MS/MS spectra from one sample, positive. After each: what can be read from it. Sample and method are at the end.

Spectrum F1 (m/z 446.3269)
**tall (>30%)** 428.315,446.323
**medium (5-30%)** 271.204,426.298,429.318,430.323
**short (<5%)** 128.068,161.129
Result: The ion is C27H44NO4+. Observed at 4.1 min.

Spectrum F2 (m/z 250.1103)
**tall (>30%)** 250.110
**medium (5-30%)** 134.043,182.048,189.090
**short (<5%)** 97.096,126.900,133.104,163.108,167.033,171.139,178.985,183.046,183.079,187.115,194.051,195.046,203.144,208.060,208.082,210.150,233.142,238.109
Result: Best ion formula, uncertain: C11H16N5S+. A better scan would help confirm this. Observed at 4.2 min.

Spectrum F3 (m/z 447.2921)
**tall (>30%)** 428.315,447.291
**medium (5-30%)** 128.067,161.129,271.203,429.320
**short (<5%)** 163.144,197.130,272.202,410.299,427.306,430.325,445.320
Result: Best ion formula, uncertain: C21H44NaO8+. Another ion of the same compound would help confirm this. Observed at 4.2 min.

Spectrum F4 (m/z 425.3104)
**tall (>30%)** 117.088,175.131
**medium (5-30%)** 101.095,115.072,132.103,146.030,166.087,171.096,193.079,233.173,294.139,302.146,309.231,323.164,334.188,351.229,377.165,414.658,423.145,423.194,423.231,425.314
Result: Likely PPG (7), CC(O)COC(C)COC(C)COC(C)COC(C)COC(C)COC(C)CO (C21H44O8, [M+H]+). Observed at 4.2 min.
Possible structures for C21H44O8 [M+H]+ (probability): PPG (7), CC(O)COC(C)COC(C)COC(C)COC(C)COC(C)COC(C)CO, p=72%; something else, p=28%
Fragment ions: 233.173: C12H25O4+; 175.131: C9H19O3+; 117.088: C6H13O2+; 101.095: C6H13O+

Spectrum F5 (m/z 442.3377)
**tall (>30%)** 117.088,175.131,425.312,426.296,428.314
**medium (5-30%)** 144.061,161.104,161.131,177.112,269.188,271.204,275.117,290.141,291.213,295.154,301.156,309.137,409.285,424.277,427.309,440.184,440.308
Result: Best ion formula, uncertain: C21H48NO8+. A better scan would help confirm this. Some main peaks are unassigned, so the spectrum may be mixed. Observed at 4.2 min.

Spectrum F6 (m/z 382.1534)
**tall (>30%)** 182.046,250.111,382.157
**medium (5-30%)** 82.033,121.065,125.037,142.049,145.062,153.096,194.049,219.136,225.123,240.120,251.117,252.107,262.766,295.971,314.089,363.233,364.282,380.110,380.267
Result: Mass differences fit C5H8O4 to 250.111. Low-mass fragments fit 142.049 C6H8NO3+. Observed at 4.2 min.

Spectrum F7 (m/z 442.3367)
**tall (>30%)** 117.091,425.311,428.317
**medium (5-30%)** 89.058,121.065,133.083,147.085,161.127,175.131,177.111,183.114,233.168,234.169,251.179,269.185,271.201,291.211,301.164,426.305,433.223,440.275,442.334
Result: Best ion formula, uncertain: C21H48NO8+. A better scan would help confirm this. Observed at 4.2 min.

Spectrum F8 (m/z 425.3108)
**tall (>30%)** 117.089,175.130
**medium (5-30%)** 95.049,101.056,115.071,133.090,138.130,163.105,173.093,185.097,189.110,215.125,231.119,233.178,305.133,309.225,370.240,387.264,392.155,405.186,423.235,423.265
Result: Best ion formula, uncertain: C21H45O8+. A better scan would help confirm this. Observed at 4.2 min.

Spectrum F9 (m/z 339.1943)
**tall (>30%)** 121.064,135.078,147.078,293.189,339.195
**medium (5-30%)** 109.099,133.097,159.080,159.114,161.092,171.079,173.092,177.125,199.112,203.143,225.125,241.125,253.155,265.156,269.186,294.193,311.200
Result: Mass differences fit CO to 311.200, CH2O2 to 293.189. Observed at 4.3 min.

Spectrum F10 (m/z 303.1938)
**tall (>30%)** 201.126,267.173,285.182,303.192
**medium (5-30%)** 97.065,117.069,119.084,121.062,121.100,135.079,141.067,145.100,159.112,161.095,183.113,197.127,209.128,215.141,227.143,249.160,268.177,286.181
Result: Ion C19H27O3+, likely [M+H]+ of C19H26O3; structure open. Observed at 4.3 min.
Possible structures for C19H26O3 [M+H]+ (probability): 4-Androsten-11beta-ol-3,17-dione, CC12CC(O)C3C(CCC4=CC(=O)CCC43C)C1CCC2=O, p=40%; CC12CCC3(O)C(CC=C4CC(=O)CCC43C)C1CCC2=O, p=16%; CC1CC2C(C(O)CC3(C)C(=O)CCC23)C2CCC(=O)C=C12, p=6%; CC12CC(=O)CC1C1CCC3=CC(=O)CCC3(C)C1C(O)C2, p=4%; something else, p=34%
Fragment ions: 303.192: C19H27O3+ (precursor); 285.182: C19H25O2+ (H2O lost); 249.160: C19H21+ (3 H2O lost); 215.141: C15H19O+ (C4H8O2 lost); 201.126: C14H17O+; 183.113: C14H15+; 161.095: C11H13O+; 145.100: C11H13+; 135.079: C9H11O+; 121.100: C9H13+; 119.084: C9H11+; 117.069: C9H9+; 97.065: C6H9O+

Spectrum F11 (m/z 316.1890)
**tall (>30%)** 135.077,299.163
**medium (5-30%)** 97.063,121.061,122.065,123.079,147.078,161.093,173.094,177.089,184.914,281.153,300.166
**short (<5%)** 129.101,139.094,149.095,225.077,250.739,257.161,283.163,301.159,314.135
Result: Best ion formula, uncertain: C19H26NO3+. Observed at 4.3 min.
Fragment ions: 299.163: C19H23O3+ (NH3 lost); 177.089: C11H13O2+; 173.094: C12H13O+; 161.093: C11H13O+; 149.095: C10H13O+; 147.078: C10H11O+; 135.077: C9H11O+; 123.079: C8H11O+; 97.063: C6H9O+

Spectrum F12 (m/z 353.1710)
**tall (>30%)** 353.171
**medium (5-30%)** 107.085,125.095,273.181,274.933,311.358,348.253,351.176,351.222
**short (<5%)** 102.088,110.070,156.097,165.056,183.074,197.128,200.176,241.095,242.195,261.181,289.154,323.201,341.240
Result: The ion is C20H26NaO4+. Another ion of the same compound would help confirm this. Observed at 4.3 min.

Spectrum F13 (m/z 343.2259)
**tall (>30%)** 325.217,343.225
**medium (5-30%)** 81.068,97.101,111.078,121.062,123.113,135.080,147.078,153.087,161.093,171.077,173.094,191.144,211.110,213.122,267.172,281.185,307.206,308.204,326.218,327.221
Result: Best ion formula, uncertain: C22H31O3+. A better scan would help confirm this. Observed at 4.3 min.

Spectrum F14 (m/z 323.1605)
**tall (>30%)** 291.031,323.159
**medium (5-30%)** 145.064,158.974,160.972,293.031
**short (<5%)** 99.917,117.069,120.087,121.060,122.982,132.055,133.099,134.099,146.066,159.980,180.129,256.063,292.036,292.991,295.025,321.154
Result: The ion is C19H24NaO3+. Another ion of the same compound would help confirm this. Observed at 4.4 min.

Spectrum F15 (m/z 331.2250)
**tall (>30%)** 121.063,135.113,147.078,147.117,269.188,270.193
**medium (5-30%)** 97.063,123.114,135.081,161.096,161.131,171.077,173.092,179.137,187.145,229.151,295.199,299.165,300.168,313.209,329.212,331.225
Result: Ion C21H31O3+, likely [M+H]+ of C21H30O3; structure open. A better scan would help confirm this. Observed at 4.4 min.
Possible structures for C21H30O3 [M+H]+ (probability): COCOC1CCC2C3CCC4=CC(=O)C=CC4(C)C3CCC12C, p=18%; CC12C=CC(=O)C=C1CCC1C2C(O)CC2(C)C(CCO)CCC12, p=9%; CC12C=CC(=O)C=C1CC(O)C1C2CCC2(C)C(CCO)CCC12, p=5%; something else, p=68%
Fragment ions: 331.225: C21H31O3+ (precursor); 269.188: C19H25O+ (C2H6O2 lost); 187.145: C14H19+; 161.131: C12H17+; 147.078: C10H11O+; 121.063: C8H9O+; 97.063: C6H9O+

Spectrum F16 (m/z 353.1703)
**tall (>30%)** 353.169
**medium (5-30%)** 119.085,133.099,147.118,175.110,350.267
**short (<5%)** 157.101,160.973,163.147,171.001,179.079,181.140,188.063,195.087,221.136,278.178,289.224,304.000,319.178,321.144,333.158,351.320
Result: Mass differences fit CH4O to 321.144. Low-mass fragments fit 163.147 C12H19+, 119.085 C9H11+. Observed at 4.4 min.

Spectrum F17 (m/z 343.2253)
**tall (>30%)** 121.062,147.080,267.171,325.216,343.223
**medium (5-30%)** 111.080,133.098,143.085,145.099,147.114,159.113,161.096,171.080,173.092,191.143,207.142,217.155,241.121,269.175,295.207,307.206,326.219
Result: Best ion formula, uncertain: C22H31O3+. A better scan would help confirm this. Observed at 4.4 min.

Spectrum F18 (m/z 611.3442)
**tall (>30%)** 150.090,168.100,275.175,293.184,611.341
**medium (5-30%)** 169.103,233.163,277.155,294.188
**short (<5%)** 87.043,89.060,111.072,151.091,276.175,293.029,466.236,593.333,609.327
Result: Ion C33H47N4O7+, likely [M+H]+ of C33H46N4O7; structure open. Likely class: Tetrapyrroles and derivatives. Observed at 4.4 min.
Fragment ions: 611.341: C33H47N4O7+ (precursor); 293.184: C16H25N2O3+; 277.155: C20H21O+; 275.175: C21H23+; 233.163: C14H21N2O+; 168.100: C9H14NO2+; 150.090: C9H12NO+

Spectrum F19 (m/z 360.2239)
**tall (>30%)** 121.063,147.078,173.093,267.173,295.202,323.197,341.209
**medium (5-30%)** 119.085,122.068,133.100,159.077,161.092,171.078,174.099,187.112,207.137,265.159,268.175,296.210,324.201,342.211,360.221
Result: Low-mass fragments fit 133.100 C10H13+, 119.085 C9H11+. Formula candidates: C20H30N3O3+ (score 0.39, explains 90%). Observed at 4.4 min.

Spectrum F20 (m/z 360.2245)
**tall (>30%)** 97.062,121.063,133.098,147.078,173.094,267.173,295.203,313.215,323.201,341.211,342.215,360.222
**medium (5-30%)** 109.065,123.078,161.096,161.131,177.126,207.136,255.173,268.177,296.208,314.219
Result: Low-mass fragments fit 161.131 C12H17+, 109.065 C7H9O+. Observed at 4.4 min.

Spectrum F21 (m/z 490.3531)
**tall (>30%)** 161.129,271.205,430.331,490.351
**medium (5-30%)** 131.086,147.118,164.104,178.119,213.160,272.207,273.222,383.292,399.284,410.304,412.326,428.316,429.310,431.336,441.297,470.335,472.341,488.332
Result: Best ion formula, uncertain: C29H48NO5+. A better scan would help confirm this. Observed at 4.4 min.

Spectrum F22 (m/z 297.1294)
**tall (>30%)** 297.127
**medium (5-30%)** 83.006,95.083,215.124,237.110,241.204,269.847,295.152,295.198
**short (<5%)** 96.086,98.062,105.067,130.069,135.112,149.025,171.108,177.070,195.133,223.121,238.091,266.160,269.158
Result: The ion is C13H22NaO6+. A better scan would help confirm this. Observed at 4.4 min.

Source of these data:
Source: Homo sapiens
Instrument: maXis
Study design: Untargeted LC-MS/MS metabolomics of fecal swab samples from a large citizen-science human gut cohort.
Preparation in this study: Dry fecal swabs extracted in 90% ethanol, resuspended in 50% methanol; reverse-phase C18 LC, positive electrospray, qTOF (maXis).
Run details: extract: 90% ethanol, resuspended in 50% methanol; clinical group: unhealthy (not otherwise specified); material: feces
Project: AmericanGut3K dataset
